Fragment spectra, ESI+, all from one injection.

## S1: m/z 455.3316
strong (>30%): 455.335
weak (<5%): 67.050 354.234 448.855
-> Ion formula probably C24H48NaO6+. This scan alone may not settle the call. Retention time: 2.8 min.

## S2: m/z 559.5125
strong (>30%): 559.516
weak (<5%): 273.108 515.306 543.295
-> The ion is C34H68N2NaO2+. This ion alone may not settle the call. Retention time: 2.9 min.

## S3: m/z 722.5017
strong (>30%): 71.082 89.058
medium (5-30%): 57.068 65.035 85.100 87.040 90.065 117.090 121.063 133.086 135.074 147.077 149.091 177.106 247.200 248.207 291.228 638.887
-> Ion formula probably C37H72NO12+. This scan alone may not settle the call. Much of the strong signal is not assigned to this ion. Retention time: 2.5 min.

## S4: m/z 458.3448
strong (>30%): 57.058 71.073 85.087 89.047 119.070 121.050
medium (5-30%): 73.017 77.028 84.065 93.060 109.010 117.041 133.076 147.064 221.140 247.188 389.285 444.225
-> Ion formula probably C25H48NO6+. This ion alone may not settle the call. Retention time: 2.6 min.
Assigned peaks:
- 119.070: C5H11O3+
- 121.050: C4H9O4+
- 147.064: C6H11O4+
- 247.188: C13H27O4+
- 389.285: C21H41O6+ (C4H7N lost)

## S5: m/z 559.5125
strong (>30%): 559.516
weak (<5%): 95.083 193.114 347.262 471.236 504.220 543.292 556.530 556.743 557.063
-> Ion formula probably C34H68N2NaO2+. This ion alone may not settle the call. Retention time: 2.8 min.

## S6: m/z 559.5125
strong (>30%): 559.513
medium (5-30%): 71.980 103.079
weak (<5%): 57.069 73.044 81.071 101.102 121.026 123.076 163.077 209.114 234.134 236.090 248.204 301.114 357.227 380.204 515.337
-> The ion is C34H68N2NaO2+. This ion alone may not settle the call. Retention time: 2.7 min.

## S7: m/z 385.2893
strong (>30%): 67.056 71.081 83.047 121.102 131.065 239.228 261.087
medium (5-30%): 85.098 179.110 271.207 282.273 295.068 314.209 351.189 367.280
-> Losses from the precursor: H2O to 367.280. Low-mass fragments fit 121.102 C9H13+. Formula: undetermined. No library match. Retention time: 2.7 min.

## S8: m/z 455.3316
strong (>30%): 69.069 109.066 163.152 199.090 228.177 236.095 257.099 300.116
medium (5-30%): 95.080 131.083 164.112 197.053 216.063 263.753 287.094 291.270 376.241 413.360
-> Ion formula probably C24H48NaO6+. This scan alone may not settle the call. Much of the strong signal is not assigned to this ion. Retention time: 2.8 min.

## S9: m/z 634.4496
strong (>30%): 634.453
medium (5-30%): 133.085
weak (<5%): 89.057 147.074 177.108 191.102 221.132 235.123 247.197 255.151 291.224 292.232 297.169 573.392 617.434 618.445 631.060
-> [M+NH4]+ of C33H60O10, probably Nonoxynol-9, CCCCCCCCCc1ccc(OCCOCCOCCOCCOCCOCCOCCOCCOCCO)cc1. Retention time: 2.5 min.

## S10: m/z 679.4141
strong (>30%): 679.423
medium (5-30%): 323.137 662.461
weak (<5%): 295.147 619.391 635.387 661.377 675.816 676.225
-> [M+Na]+ of C39H60O8; best candidate, uncertain: CC(C)(C)c1cc(CCC(=O)OCC(CO)(CO)COC(=O)CCc2cc(C(C)(C)C)c(O)c(C(C)(C)C)c2)cc(C(C)(C)C)c1O. This ion alone may not settle the call. Retention time: 2.8 min.
Assigned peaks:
- 619.391: C37H56NaO6+ (C2H4O2 lost)
- 679.423: precursor

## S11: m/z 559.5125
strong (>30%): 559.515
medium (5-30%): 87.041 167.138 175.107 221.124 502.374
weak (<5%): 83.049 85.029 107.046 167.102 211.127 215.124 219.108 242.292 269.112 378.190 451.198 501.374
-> The ion is C34H68N2NaO2+. This ion alone may not settle the call. Retention time: 2.7 min.

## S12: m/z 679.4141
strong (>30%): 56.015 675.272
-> The ion is C39H60NaO8+. This ion alone may not settle the call. Retention time: 2.8 min.

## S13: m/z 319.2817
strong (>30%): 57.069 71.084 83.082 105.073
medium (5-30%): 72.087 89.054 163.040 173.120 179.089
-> The ion is C18H39O4+. This scan alone may not settle the call. Retention time: 2.7 min.

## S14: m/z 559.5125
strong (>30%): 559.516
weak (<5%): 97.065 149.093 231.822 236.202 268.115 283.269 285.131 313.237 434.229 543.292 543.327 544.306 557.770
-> Ion formula probably C34H68N2NaO2+. This ion alone may not settle the call. Retention time: 2.7 min.

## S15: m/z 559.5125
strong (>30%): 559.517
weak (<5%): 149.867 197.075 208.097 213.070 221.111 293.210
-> The ion is C34H68N2NaO2+. This ion alone may not settle the call. Retention time: 2.8 min.

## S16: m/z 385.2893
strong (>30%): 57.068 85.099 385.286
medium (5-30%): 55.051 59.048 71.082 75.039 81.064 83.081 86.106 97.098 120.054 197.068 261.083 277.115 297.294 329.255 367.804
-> Low-mass fragments fit 59.048 C3H7O+. Formula: undetermined. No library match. Retention time: 2.7 min.

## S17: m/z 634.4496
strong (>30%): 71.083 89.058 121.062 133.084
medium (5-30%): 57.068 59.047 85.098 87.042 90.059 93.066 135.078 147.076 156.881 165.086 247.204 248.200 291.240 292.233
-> [M+NH4]+ of C33H60O10; best candidate, uncertain: Nonoxynol-9, CCCCCCCCCc1ccc(OCCOCCOCCOCCOCCOCCOCCOCCOCCO)cc1. Much of the strong signal is not assigned to this ion. Retention time: 2.5 min.

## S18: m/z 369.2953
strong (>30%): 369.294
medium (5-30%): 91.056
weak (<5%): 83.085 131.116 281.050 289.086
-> Likely siloxane background ion. This scan alone may not settle the call. Retention time: 2.9 min.

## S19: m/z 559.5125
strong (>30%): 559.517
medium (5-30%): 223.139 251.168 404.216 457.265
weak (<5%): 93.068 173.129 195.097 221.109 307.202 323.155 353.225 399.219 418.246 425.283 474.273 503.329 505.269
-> Ion formula probably C34H68N2NaO2+. This ion alone may not settle the call. Retention time: 2.8 min.

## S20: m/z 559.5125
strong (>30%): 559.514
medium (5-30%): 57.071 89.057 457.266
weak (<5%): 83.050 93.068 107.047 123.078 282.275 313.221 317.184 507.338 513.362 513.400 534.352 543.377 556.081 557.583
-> The ion is C34H68N2NaO2+. This ion alone may not settle the call. Retention time: 2.8 min.

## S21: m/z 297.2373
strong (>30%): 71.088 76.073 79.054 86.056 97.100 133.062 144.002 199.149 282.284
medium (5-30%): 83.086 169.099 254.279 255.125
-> Low-mass fragments fit 97.100 C7H13+, 83.086 C6H11+, 79.054 C6H7+. Formula: undetermined. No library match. Retention time: 2.7 min.

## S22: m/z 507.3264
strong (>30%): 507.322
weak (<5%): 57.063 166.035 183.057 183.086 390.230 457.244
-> Ion formula probably C27H48NaO7+. This ion alone may not settle the call. Retention time: 2.6 min.

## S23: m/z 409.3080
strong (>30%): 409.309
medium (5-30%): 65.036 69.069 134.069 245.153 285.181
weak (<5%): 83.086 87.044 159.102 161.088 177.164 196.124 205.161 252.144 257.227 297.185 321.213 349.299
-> Low-mass fragments fit 87.044 C4H7O2+, 83.086 C6H11+, 69.069 C5H9+. Formula: undetermined. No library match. Retention time: 2.9 min.

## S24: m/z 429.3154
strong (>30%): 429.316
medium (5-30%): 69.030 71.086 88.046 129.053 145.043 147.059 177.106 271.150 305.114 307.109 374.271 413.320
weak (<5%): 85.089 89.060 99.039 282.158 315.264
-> Ion formula probably C22H46NaO6+. This ion alone may not settle the call. Retention time: 2.7 min.

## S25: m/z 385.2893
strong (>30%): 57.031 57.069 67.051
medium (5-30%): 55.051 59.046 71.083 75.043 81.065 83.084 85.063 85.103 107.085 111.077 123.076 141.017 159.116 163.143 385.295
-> Ion formula probably C20H42NaO5+. Class: Organooxygen compounds. This ion alone may not settle the call. Retention time: 2.7 min.
Assigned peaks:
- 57.069: C4H9+
- 75.043: C3H7O2+
- 83.084: C6H11+
- 107.085: C8H11+
- 111.077: C5H12NaO+
- 123.076: C6H12NaO+
- 159.116: C12H15+
- 385.295: precursor

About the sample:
Species: Antarctic bacteria
Mass spectrometer: Agilent QTOF
Preparation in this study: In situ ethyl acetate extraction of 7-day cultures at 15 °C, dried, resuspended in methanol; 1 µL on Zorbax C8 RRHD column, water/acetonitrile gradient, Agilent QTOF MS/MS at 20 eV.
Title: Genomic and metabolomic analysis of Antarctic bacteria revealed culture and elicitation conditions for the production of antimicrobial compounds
Tags: Metabolome, Antarctic, Bacteria
